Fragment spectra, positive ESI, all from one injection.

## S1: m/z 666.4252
87.0446	82 (C4H7O2+)
103.0765	215 (C5H11O2+)
133.0840	60 (C6H13O3+)
144.0430	58
146.0652	53
166.0862	72 (C9H12NO2+)
177.1122	134 (C8H17O4+)
185.1073	57
204.0673	87
207.0727	80
223.0879	65
235.0989	62
259.1105	57 (C19H15O+)
263.0696	82 (C17H11O3+)
268.0870	58
272.1408	70 (C20H18N+)
306.0754	65
313.1145	63
338.1223	55 (C16H20NO7+)
339.1281	114 (C13H23O10+)
345.1469	68
361.0900	55
415.1357	62
469.1626	57
474.1667	160
475.1748	82
487.3074	60 (C22H47O11+)
510.2253	68
517.3062	55
615.2457	100
647.2739	150
648.2577	63
649.3972	234 (C29H61O15+ loss of NH3)
649.4490	84
650.3054	63
666.4265	999 (precursor)
-> Best ion formula, uncertain: C29H64NO15+. A better scan would help confirm this. It comes off at 181 s.

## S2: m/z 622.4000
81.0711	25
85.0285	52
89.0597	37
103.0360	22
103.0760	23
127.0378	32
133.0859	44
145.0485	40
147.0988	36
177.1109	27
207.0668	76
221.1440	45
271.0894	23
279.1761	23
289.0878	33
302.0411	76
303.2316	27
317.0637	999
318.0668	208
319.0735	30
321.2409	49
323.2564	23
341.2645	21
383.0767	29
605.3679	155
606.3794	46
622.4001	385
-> Best ion formula, uncertain: C27H60NO14+. It comes off at 176 s.

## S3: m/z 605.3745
89.0603	503 (C4H9O2+)
103.0743	665 (C5H11O2+)
131.0699	407 (C6H11O3+)
133.0839	624 (C6H13O3+)
147.0445	193 (C9H7O2+)
147.0976	411
149.0486	113
173.1322	113 (C13H17+)
175.0333	129
177.0567	205
177.1109	765 (C8H17O4+)
207.0629	125 (C11H11O4+)
221.1341	121
231.0857	113 (C10H15O6+)
235.1547	157 (C11H23O5+)
258.0557	149
262.0663	145
286.0460	508
296.1299	145
301.0737	999 (C9H17O11+)
302.0784	145
305.2480	133 (C20H33O2+)
308.1091	129
309.1861	169 (C21H25O2+)
337.0927	113
361.0921	173
379.1057	141 (C11H23O14+)
386.1162	201
407.3370	125 (C22H47O6+)
409.1898	149
452.8795	157
463.1274	487
464.1200	226
515.1408	141
602.3139	201
603.3001	326
-> Likely formula C27H56O14 ([M+H]+, ion C27H57O14+). It comes off at 175 s.
Possible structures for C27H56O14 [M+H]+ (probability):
  COCCOCCOCCOCCOCCOCCOCCOCCOCCOCCOCCOCCOCCO (0.38)
  COCC(COCC(COCC(COCC(COCC(COCC(COCCO)OC)OC)OC)OC)OC)OC (0.04)
  none of these (0.58)

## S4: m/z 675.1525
85.0280	97 (C4H5O2+)
121.0650	118 (C8H9O+)
159.1204	150
165.0919	94 (C10H13O2+)
221.1143	79
236.0589	89
272.1272	84
289.0999	97
293.1460	87
304.0522	110
325.1460	105 (C13H25O9+)
329.0854	220
332.0475	123
333.1060	102 (C19H18NaO4+)
340.0826	84
346.0441	113
346.0959	79
347.0740	168
349.1283	354 (C18H21O7+)
350.1099	94
353.0383	105
363.0489	81
368.0399	115
369.0582	115
369.1200	89
392.0358	87
421.0435	163
439.0552	84
480.2693	84
551.7024	92
572.0976	87
671.3212	115
671.3932	273
673.3137	191
673.3967	94
675.1555	999 (precursor)
-> Best ion formula, uncertain: C29H32NaO17+. It comes off at 176 s.

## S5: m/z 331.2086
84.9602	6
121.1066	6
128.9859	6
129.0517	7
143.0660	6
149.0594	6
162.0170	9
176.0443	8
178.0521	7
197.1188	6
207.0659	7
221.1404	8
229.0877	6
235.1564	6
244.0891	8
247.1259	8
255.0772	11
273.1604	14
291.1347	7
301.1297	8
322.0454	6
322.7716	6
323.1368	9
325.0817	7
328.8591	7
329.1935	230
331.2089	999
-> Best ion formula, uncertain: C15H32NaO6+. This ion alone may not settle the call. It comes off at 179 s.

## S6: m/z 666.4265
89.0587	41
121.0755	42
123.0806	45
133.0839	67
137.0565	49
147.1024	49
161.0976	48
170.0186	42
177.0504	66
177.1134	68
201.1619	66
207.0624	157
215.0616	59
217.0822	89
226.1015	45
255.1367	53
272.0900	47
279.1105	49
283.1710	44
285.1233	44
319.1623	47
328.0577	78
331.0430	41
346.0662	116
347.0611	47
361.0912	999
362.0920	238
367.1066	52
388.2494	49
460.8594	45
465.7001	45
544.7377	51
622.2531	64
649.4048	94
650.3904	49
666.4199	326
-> Best ion formula, uncertain: C29H64NO15+. A better scan would help confirm this. It comes off at 173 s.

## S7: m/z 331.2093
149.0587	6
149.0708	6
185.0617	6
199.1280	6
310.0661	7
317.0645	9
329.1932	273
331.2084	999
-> Best ion formula, uncertain: C15H32NaO6+. This ion alone may not settle the call. It comes off at 180 s.

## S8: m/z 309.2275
87.0446	94 (C4H7O2+)
104.0376	71
115.0765	165 (C6H11O2+)
117.0911	999 (C6H13O2+)
135.0367	80
135.1014	122 (C6H15O3+)
139.1115	108 (C9H15O+)
147.0421	118
149.1045	99
157.1209	94 (C9H17O2+)
176.1378	137
177.1479	122 (C9H21O3+)
195.0221	122
204.0720	85
213.1182	141
215.0120	104
217.1022	113
248.0816	151
263.1006	66
265.0956	127
268.0646	71
309.2257	221 (precursor)
-> Likely formula C15H32O6 ([M+H]+, ion C15H33O6+). It comes off at 178 s.
Possible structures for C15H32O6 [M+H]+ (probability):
  PPG (5), CC(O)COC(C)COC(C)COC(C)COC(C)CO (0.36)
  none of these (0.64)

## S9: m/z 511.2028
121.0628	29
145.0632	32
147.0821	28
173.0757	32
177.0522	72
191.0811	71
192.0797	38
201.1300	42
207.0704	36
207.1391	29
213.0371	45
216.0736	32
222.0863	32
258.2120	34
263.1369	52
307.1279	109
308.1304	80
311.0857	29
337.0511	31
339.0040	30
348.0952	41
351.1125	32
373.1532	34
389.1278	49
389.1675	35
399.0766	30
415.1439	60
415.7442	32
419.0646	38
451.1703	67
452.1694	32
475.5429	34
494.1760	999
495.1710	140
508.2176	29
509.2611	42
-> Precursor loses NH3 to 494.1760. Candidate ion formulas, none certain: C25H30F3N2O6+ (89% of fragment height); C23H35N4O5S2+ (89% of fragment height); C31H31N2O3S+ (89% of fragment height). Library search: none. It comes off at 181 s.

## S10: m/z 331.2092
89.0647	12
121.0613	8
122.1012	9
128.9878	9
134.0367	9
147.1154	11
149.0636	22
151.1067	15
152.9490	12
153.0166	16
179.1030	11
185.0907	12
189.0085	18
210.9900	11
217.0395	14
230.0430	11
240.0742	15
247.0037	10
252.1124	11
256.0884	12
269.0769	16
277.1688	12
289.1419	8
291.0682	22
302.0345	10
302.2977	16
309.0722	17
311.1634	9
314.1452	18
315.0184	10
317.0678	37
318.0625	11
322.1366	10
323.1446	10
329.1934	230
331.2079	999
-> Best ion formula, uncertain: C15H32NaO6+. This ion alone may not settle the call. It comes off at 178 s.

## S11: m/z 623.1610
81.0332	36
103.0380	30
110.0609	30
121.1058	35
127.0356	78
134.0406	28
145.0471	84
160.0762	28
165.1323	39
191.1404	34
196.0907	32
207.0662	187 (C11H11O4+)
221.1038	28
246.0584	43
271.0772	57
273.0359	53 (C14H9O6+)
285.0344	33
302.0275	38
303.2285	44
307.2665	31
314.1057	29
317.0659	999 (C16H13O7+)
318.0660	184
319.0762	103
321.2408	69
323.2530	34
324.1033	29
333.0596	41 (C16H13O8+)
342.1675	38
359.1009	48
377.0844	40
427.2602	52
447.1293	34
479.1146	35
552.6859	40
620.2359	36
-> [M+H]+ of C28H30O16; a weak lead is COc1cc(-c2oc3cc(O)cc(O)c3c(=O)c2OC2OC(COC(=O)CC(C)(O)CC(=O)O)C(O)C(O)C2O)ccc1O or something close to it. It comes off at 180 s.
Possible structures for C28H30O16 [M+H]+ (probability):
  COc1cc(-c2oc3cc(O)cc(O)c3c(=O)c2OC2OC(COC(=O)CC(C)(O)CC(=O)O)C(O)C(O)C2O)ccc1O (0.51)
  none of these (0.49)

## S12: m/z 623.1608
85.0275	20
97.0288	28
103.0380	32
127.0395	102 (C6H7O3+)
145.0497	46 (C6H9O4+)
207.0661	131 (C11H11O4+)
289.0899	29
302.0432	47
317.0651	999 (C16H13O7+)
318.0675	223
319.0716	26
321.2396	24
359.0785	24
369.1227	24
623.1581	24 (precursor)
-> [M+H]+ of C28H30O16; a weak lead is COc1cc(-c2oc3cc(O)cc(O)c3c(=O)c2OC2OC(COC(=O)CC(C)(O)CC(=O)O)C(O)C(O)C2O)ccc1O or something close to it. It comes off at 178 s.
Possible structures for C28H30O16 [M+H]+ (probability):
  COc1cc(-c2oc3cc(O)cc(O)c3c(=O)c2OC2OC(COC(=O)CC(C)(O)CC(=O)O)C(O)C(O)C2O)ccc1O (0.57)
  none of these (0.43)

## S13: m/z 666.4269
89.0605	118 (C4H9O2+)
103.0743	121 (C5H11O2+)
133.0846	120 (C6H13O3+)
147.1011	60 (C7H15O3+)
175.0983	44
177.0533	39 (C10H9O3+)
177.1114	40 (C8H17O4+)
191.1276	32 (C9H19O4+)
207.0627	29 (C11H11O4+)
235.1569	45
265.1277	22 (C11H21O7+)
285.1223	26
303.1334	29
313.1174	25
315.1268	25 (C11H23O10+)
337.1408	44 (C21H21O4+)
341.2087	22 (C22H29O3+)
345.1429	23
354.2206	22 (C26H28N+)
360.1708	27
382.1513	25
385.2440	29 (C17H37O9+)
441.2758	29
474.1558	37
475.1635	70
476.1740	22
561.3158	27
615.1774	22
615.2496	79
616.2503	32
647.2670	138
649.4051	252
650.3920	110 (C28H60NO15+ loss of CH4)
663.2729	28
664.3843	23
666.4283	999 (precursor)
-> Best ion formula, uncertain: C29H64NO15+. It comes off at 181 s.

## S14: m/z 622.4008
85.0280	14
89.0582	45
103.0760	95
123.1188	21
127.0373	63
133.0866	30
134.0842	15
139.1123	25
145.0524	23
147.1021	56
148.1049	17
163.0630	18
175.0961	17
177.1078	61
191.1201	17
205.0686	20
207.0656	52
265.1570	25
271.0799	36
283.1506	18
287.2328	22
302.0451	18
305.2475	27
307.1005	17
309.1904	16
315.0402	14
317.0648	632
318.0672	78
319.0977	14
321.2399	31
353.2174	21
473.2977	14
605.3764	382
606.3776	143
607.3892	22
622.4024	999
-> Best ion formula, uncertain: C27H60NO14+. It comes off at 175 s.

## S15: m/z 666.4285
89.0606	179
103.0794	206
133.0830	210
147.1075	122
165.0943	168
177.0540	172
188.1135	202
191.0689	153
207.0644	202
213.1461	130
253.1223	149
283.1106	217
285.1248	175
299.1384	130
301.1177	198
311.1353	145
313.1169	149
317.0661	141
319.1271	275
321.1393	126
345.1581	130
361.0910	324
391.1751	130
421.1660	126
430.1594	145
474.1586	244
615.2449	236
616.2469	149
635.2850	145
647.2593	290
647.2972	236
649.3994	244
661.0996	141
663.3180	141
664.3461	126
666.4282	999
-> Best ion formula, uncertain: C29H64NO15+. A better scan would help confirm this. It comes off at 179 s.

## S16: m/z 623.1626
81.0685	30
85.0297	38
89.0589	47 (C4H9O2+)
95.0905	29
103.0774	45
127.0387	82 (C6H7O3+)
133.0856	28
139.1101	26
145.0986	30
147.1016	113 (C7H15O3+)
171.1482	33
177.1059	28
179.1067	27
207.0659	98 (C11H11O4+)
211.1438	34
217.0504	38
219.1051	29
246.0526	32
271.0870	32
275.0849	32
285.2207	26
302.0402	81
305.2457	52
307.1063	40
317.0646	999 (C16H13O7+)
318.0688	253
319.0721	67
323.2563	38
340.2521	30
341.2674	69
343.3046	29
605.3680	155
606.3795	71
607.3604	29
621.2958	39
623.1597	31 (precursor)
-> Likely formula C28H30O16 ([M+H]+, ion C28H31O16+). It comes off at 174 s.

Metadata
Species: Citrus sinensis
Instrument: maXis 4G
Study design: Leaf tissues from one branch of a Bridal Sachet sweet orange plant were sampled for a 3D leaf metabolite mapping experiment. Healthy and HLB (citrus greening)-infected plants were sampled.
This injection: extract: ethanol (100%); material: leaf
Project: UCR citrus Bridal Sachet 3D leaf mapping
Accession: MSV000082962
